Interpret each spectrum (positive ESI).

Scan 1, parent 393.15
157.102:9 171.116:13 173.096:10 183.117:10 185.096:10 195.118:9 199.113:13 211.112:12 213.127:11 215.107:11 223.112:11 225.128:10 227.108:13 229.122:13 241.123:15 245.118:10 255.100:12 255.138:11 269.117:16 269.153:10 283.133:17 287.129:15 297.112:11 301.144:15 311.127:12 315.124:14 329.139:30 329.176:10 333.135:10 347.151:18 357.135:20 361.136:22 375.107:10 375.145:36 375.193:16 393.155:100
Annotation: Probably not a sample metabolite as such: calcium adduct ion, CaC15H31NO6S+. RT = 285 s

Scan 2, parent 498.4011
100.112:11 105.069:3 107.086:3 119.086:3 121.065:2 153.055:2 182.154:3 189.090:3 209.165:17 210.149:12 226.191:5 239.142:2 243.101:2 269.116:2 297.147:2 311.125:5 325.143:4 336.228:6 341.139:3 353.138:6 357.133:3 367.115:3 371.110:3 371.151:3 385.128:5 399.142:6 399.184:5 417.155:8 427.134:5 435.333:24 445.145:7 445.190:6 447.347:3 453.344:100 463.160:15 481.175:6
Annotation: Fragments with one fitting formula: 100.112 C6H14N+. RT = 286 s

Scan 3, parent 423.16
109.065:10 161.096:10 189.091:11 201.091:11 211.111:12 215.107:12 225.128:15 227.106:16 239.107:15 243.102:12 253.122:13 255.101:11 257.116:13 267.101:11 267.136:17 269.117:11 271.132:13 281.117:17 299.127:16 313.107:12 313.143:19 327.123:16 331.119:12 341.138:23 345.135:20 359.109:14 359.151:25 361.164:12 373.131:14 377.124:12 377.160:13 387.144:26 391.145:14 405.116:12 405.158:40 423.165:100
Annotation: Probably not a sample metabolite as such: calcium adduct ion, CaC16H33NO7S+. This scan alone may not settle the call. RT = 287 s

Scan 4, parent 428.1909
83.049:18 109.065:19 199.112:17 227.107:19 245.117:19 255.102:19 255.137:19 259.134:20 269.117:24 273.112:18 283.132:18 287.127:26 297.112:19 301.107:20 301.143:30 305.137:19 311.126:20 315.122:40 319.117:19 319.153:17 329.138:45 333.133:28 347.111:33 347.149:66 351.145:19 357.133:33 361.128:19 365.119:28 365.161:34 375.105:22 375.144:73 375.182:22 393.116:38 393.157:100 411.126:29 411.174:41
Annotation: Fragments with one fitting formula: 109.065 C7H9O+, 83.049 C5H7O+. RT = 287 s

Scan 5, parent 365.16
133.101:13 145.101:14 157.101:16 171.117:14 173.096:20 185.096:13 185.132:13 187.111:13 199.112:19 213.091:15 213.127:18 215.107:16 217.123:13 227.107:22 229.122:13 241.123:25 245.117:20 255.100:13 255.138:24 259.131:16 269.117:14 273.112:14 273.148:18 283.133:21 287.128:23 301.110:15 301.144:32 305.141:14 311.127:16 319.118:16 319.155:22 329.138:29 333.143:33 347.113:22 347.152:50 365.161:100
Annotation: Fragments with one fitting formula: 171.117 C13H15+, 157.101 C12H13+, 145.101 C11H13+, 133.101 C10H13+. RT = 287 s

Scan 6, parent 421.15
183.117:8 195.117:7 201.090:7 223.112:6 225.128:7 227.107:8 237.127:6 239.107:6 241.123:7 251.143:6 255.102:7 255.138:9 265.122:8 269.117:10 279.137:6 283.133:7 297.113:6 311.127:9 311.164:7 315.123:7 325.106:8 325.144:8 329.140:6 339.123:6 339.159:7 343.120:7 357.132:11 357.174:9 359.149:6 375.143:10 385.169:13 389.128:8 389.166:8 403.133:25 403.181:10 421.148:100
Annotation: Not annotated. RT = 290 s

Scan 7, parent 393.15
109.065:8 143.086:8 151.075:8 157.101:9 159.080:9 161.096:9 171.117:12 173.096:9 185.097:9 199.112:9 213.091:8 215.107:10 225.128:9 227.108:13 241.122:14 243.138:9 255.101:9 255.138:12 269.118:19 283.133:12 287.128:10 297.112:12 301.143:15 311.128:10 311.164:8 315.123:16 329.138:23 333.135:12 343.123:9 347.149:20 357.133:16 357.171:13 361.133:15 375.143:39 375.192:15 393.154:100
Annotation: Fragments with one fitting formula: 171.117 C13H15+, 157.101 C12H13+, 143.086 C11H11+, 109.065 C7H9O+. RT = 292 s

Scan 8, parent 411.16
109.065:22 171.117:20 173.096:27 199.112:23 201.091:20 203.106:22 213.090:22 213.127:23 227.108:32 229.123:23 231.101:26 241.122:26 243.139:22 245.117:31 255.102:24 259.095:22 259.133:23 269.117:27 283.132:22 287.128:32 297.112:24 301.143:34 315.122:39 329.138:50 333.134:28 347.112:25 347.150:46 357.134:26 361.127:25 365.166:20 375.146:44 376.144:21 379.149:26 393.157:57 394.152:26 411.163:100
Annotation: Likely metal adduct ion. RT = 292 s

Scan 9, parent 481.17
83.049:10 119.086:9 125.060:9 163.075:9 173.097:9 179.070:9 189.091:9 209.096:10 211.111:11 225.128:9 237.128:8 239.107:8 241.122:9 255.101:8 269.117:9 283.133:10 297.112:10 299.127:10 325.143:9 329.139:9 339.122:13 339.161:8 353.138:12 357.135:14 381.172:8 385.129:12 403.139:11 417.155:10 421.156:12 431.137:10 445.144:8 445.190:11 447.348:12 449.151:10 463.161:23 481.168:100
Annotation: Fragments with one fitting formula: 125.060 C7H9O2+, 119.086 C9H11+, 83.049 C5H7O+. RT = 292 s

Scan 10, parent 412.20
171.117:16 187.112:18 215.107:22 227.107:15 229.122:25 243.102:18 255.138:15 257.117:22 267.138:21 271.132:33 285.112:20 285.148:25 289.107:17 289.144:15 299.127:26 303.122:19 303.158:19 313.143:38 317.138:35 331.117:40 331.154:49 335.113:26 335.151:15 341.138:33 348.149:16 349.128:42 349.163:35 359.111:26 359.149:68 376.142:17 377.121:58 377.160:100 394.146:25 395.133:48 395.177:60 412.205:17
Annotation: Fragments with one fitting formula: 171.117 C13H15+. RT = 297 s

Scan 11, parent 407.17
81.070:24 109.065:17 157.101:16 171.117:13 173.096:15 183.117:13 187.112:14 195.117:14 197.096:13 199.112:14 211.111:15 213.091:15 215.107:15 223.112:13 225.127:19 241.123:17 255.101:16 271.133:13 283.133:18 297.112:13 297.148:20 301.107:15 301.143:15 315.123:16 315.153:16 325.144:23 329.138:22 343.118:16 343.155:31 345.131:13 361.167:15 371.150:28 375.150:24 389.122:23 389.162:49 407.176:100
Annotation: Fragments with one fitting formula: 171.117 C13H15+, 157.101 C12H13+, 109.065 C7H9O+, 81.070 C6H9+. RT = 297 s

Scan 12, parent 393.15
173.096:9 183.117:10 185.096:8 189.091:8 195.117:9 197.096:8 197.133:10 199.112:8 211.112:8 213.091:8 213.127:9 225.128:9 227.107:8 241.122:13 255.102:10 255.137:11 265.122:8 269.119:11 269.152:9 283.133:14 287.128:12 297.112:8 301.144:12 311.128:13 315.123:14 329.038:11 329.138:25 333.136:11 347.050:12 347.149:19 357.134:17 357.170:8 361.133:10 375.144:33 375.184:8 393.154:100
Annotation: Not annotated. RT = 298 s

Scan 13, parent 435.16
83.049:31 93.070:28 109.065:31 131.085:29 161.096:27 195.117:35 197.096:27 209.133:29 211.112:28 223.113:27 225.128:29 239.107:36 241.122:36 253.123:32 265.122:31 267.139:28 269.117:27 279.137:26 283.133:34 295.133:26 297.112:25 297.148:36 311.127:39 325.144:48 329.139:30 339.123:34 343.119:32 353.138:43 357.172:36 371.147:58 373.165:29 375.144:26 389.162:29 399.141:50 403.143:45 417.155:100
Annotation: Fragments with one fitting formula: 131.085 C10H11+, 109.065 C7H9O+, 93.070 C7H9+, 83.049 C5H7O+. RT = 298 s

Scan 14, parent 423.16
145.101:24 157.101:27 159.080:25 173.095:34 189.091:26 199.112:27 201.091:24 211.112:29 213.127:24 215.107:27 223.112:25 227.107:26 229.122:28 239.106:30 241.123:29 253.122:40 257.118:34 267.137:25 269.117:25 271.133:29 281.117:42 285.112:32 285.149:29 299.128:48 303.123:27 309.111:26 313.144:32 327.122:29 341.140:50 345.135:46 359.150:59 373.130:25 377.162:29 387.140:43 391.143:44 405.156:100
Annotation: Probably not a sample metabolite as such: calcium adduct ion, CaC16H33NO7S+. This scan alone may not settle the call. RT = 299 s

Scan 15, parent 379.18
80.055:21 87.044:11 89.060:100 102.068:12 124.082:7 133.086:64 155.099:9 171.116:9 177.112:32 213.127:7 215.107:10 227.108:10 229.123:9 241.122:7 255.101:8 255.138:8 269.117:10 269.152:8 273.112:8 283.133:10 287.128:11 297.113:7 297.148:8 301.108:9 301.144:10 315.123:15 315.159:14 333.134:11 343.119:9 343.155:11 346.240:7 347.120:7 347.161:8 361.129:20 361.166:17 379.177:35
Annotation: Fragments with one fitting formula: 171.116 C13H15+, 133.086 C6H13O3+, 89.060 C4H9O2+, 87.044 C4H7O2+. RT = 302 s

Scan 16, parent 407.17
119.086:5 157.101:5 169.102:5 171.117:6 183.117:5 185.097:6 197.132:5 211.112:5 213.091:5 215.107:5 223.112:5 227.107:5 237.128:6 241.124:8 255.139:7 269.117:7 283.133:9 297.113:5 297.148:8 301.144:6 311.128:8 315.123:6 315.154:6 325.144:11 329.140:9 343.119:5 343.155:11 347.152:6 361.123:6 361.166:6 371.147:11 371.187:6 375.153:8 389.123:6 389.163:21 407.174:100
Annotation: Fragments with one fitting formula: 171.117 C13H15+, 169.102 C13H13+, 157.101 C12H13+, 119.086 C9H11+. RT = 303 s

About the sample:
Source given for the study: environmental samples
Instrument: Q Exactive
Setting: coral reef
Extract: PPL solid phase extraction
Material: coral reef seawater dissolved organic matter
Dataset: Coral Reef DOM - HRAMP
